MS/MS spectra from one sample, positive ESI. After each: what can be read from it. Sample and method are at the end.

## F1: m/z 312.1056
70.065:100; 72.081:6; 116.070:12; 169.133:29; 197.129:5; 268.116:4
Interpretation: Composition C17H15N2O4+; not identified further. What was isolated is the M+1 isotope of that ion. Confidence 0.97. The spectrum may be mixed. Retention 5.5 min. CE 50.

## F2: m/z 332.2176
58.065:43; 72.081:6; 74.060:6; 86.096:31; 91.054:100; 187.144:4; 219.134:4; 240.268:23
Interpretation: Ion C15H30N3O5+, likely [M+H]+ of C15H29N3O5; structure open. This scan alone may not settle the call. Confidence 0.92. The spectrum may be mixed. Retention 5.5 min. CE 50.
Structure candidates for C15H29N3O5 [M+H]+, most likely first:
0.45 Ile-Thr-Val, CCC(C)C(N)C(=O)NC(C(=O)NC(C(=O)O)C(C)C)C(C)O
0.07 Leu-Thr-Val, CC(C)CC(N)C(=O)NC(C(=O)NC(C(=O)O)C(C)C)C(C)O
0.48 not listed
Peaks:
219.134: C9H19N2O4+
91.054: C7H7+
86.096: C5H12N+
74.060: C3H8NO+
72.081: C4H10N+
58.065: C3H8N+

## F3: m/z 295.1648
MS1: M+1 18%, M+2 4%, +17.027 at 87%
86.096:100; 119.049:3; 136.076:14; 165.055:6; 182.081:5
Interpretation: [M+H]+ of C15H22N2O4; a weak lead is H-Leu-Tyr-OH, CC(C)CC(N)C(=O)NC(Cc1ccc(O)cc1)C(=O)O or something close to it. Likely class: Carboxylic acids and derivatives. Confidence 0.64. Retention 5.5 min. CE 50.
Structure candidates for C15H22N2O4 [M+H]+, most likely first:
0.64 H-Leu-Tyr-OH, CC(C)CC(N)C(=O)NC(Cc1ccc(O)cc1)C(=O)O
0.11 Ile-Tyr, CCC(C)C(N)C(=O)NC(Cc1ccc(O)cc1)C(=O)O
0.25 not listed
Peaks:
182.081: C9H12NO3+
165.055: C9H9O3+
136.076: C8H10NO+
86.096: C5H12N+

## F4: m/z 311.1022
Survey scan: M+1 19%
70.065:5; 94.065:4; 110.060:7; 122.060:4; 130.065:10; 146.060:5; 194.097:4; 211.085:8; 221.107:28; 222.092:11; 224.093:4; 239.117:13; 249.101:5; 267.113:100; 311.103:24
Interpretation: Ion C17H15N2O4+, likely [M+H]+ of C17H14N2O4; structure open. Confidence 0.73. Retention 5.5 min. CE 50.
Peaks:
311.103: C17H15N2O4+ (precursor)
267.113: C16H15N2O2+ (loss of CO2)
249.101: C16H13N2O+ (loss of CH2O3)
239.117: C15H15N2O+ (loss of C2O3)
222.092: C15H12NO+ (loss of C2H3NO3)
221.107: C15H13N2+ (loss of C2H2O4)
146.060: C9H8NO+
130.065: C9H8N+
110.060: C6H8NO+
70.065: C4H8N+

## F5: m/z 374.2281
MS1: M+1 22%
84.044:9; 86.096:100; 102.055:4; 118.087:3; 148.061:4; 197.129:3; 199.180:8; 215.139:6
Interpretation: [M+H]+ of C17H31N3O6; a weak lead is Ile-Ile-Glu, CCC(C)C(N)C(=O)NC(C(=O)NC(CCC(=O)O)C(=O)O)C(C)CC or something close to it. Confidence 0.51. Retention 5.5 min. CE 50.
Structure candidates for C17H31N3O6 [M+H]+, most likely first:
0.16 Ile-Ile-Glu, CCC(C)C(N)C(=O)NC(C(=O)NC(CCC(=O)O)C(=O)O)C(C)CC
0.10 Leu-Leu-Glu, CC(C)CC(N)C(=O)NC(CC(C)C)C(=O)NC(CCC(=O)O)C(=O)O
0.07 Ile-Leu-Glu, CCC(C)C(N)C(=O)NC(CC(C)C)C(=O)NC(CCC(=O)O)C(=O)O
0.05 Leu-Ile-Glu, CCC(C)C(NC(=O)C(N)CC(C)C)C(=O)NC(CCC(=O)O)C(=O)O
0.62 not listed
Peaks:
215.139: C10H19N2O3+
199.180: C11H23N2O+
148.061: C5H10NO4+
86.096: C5H12N+
84.044: C4H6NO+

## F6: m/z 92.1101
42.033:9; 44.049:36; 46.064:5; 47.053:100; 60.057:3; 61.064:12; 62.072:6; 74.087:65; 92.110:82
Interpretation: Neutral losses: C2H7N to 47.053. Retention 5.5 min. CE 50.

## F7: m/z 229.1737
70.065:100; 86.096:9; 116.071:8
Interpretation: Composition C11H22N3O2+; not identified further. What was isolated is the M+1 isotope of that ion. Confidence 0.95. The spectrum may be mixed. Retention 5.5 min. CE 50.

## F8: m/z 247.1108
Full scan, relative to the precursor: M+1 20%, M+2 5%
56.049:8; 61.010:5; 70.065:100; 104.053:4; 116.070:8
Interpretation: Likely Methionylproline, CSCCC(N)C(=O)N1CCCC1C(=O)O or a close isomer (C10H18N2O3S, [M+H]+). Likely class: Carboxylic acids and derivatives. Confidence 0.73. Retention 5.5 min. CE 50.
Structure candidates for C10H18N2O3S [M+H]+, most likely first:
0.73 Methionylproline, CSCCC(N)C(=O)N1CCCC1C(=O)O
0.04 Prolyl-Methionine, CSCCC(NC(=O)C1CCCN1)C(=O)O
0.23 not listed
Peaks:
116.070: C5H10NO2+
104.053: C4H10NS+
70.065: C4H8N+
61.010: C2H5S+
56.049: C3H6N+

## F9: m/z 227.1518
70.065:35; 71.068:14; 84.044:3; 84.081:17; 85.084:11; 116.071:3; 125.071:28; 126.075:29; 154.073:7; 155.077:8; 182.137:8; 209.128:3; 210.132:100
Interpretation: Low-mass fragments fit 125.071 C6H9N2O+, 84.081 C5H10N+, 70.065 C4H8N+. The spectrum may be mixed. Retention 5.5 min. CE 50.

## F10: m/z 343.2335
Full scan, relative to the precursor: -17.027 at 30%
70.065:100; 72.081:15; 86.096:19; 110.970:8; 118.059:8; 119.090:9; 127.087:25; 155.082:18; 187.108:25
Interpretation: Ion C16H31N4O4+, likely [M+H]+ of C16H30N4O4; structure open. Confidence 0.75. Retention 5.5 min. CE 50.
Peaks:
187.108: C8H15N2O3+
155.082: C7H11N2O2+
127.087: C6H11N2O+
86.096: C5H12N+
72.081: C4H10N+
70.065: C4H8N+

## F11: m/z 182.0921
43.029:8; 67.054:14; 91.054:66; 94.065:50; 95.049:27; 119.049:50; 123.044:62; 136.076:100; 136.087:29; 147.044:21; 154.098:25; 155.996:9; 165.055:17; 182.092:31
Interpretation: Composition C8H12N3O2+; not identified further. Confidence 0.98. Retention 5.5 min. CE 50.
Peaks:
182.092: C8H12N3O2+ (precursor)
154.098: C7H12N3O+ (loss of CO)
136.087: C7H10N3+ (loss of CH2O2)
123.044: C7H7O2+ (loss of CH5N3)
95.049: C6H7O+ (loss of C2H5N3O)
94.065: C6H8N+ (loss of C2H4N2O2)
91.054: C7H7+ (loss of CH5N3O2)
67.054: C5H7+

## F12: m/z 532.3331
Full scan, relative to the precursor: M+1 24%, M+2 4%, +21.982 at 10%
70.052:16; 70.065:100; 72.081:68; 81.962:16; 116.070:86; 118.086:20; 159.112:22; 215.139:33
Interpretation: Low-mass fragments fit 159.112 C7H15N2O2+, 118.086 C5H12NO2+, 116.070 C5H10NO2+, 72.081 C4H10N+, 70.065 C4H8N+. Ranked ion formulas (unconfirmed): C24H46N5O8+ (84% of fragment height). Retention 5.5 min. CE 50.

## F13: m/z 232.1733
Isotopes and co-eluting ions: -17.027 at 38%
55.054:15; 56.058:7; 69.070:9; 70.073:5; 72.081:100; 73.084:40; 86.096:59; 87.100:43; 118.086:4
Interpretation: [M+H]+ of C11H22N2O3; a weak lead is ValylIsoleucine, CCC(C)C(NC(=O)C(N)C(C)C)C(=O)O or something close to it. Likely class: Carboxylic acids and derivatives. What was isolated is the M+1 isotope of that ion. Confidence 0.51. Retention 5.6 min. CE 50.

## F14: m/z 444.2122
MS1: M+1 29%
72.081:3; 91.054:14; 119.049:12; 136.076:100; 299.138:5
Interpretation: Likely Tyr-Tyr-Val, CC(C)C(NC(=O)C(Cc1ccc(O)cc1)NC(=O)C(N)Cc1ccc(O)cc1)C(=O)O or a close isomer (C23H29N3O6, [M+H]+). Likely class: Carboxylic acids and derivatives. Confidence 0.72. Retention 5.6 min. CE 50.
Structure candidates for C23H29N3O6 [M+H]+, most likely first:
0.72 Tyr-Tyr-Val, CC(C)C(NC(=O)C(Cc1ccc(O)cc1)NC(=O)C(N)Cc1ccc(O)cc1)C(=O)O
0.28 not listed
Peaks:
299.138: C17H19N2O3+
136.076: C8H10NO+
119.049: C8H7O+
91.054: C7H7+

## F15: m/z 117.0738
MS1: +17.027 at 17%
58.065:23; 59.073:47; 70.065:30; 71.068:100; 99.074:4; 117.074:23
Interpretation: Composition C5H10NO2+; not identified further. What was isolated is the M+1 isotope of that ion. Retention 5.6 min. CE 50.

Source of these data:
Species: Escherichia coli
Mass spectrometer: Thermo Orbitrap Exploris 240
Material: culture supernatant
Treatment: untreated growth control
Time: 4 h
Strain: clinical isolate
Data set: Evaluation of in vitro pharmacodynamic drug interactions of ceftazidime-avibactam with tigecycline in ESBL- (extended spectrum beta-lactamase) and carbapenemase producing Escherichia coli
